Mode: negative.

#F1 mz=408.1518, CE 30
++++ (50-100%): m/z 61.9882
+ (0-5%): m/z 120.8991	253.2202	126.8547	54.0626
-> Formula candidates: C16H26NO11- (score 0.74, explains 55%). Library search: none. Elutes at 79 s.

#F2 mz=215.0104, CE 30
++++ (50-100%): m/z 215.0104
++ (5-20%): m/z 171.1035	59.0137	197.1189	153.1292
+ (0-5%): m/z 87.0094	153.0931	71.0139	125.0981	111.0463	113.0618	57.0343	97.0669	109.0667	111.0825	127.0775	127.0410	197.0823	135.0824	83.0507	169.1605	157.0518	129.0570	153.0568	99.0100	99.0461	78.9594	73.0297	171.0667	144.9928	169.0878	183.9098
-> Low-mass fragments fit 87.0094 C3H3O3-, 83.0507 C5H7O-, 71.0139 C3H3O2-, 59.0137 C2H3O2-, 57.0343 C3H5O-. No formula scored well. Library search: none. The spectrum may be mixed. Elutes at 63 s.

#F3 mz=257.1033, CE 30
++++ (50-100%): m/z 257.1033 [C12H17O6- (precursor)]	78.9593	87.0093 [C3H3O3-]	210.9501	59.0137 [C2H3O2-]
+++ (20-50%): m/z 228.9597	153.0928 [C9H13O2-]	57.0344 [C3H5O-]	155.0721 [C8H11O3-]	213.1137 [C11H17O4-]	126.9802	97.0668 [C6H9O-]	83.0508 [C5H7O-]	137.0617 [C8H9O2-]	173.0460 [C7H9O5-]
++ (5-20%): m/z 182.9551	239.1655	139.0775 [C8H11O2-]	195.1758	61.9882	145.9428	85.0299 [C4H5O2-]	109.0667 [C7H9O-]	127.0411 [C6H7O3-]	73.0297 [C3H5O2-]	216.9901	173.0037	151.0771 [C9H11O2-]	160.9411	95.0509 [C6H7O-]	193.0096	152.9980	111.0463	115.0410 [C5H7O3-]	71.0140 [C3H3O2-]	197.0824 [C10H13O4-]
-> Best ion formula, uncertain: C12H17O6-. Another ion of the same compound would help confirm this. Confidence 0.85. Elutes at 76 s.

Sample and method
Organism: Homo sapiens
Instrument: Thermo Q Exactive Orbitrap
Material: pancreatic cancer cells
Strain: MiaPaCa-2
Extract: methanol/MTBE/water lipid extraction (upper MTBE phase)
Run details: chromatography: Reversed phase; Cadenza CD-C18 HPLC column (3.0 μm) 2.0 mm i.d. x 150 mm length (Imtakt, CD025)
Data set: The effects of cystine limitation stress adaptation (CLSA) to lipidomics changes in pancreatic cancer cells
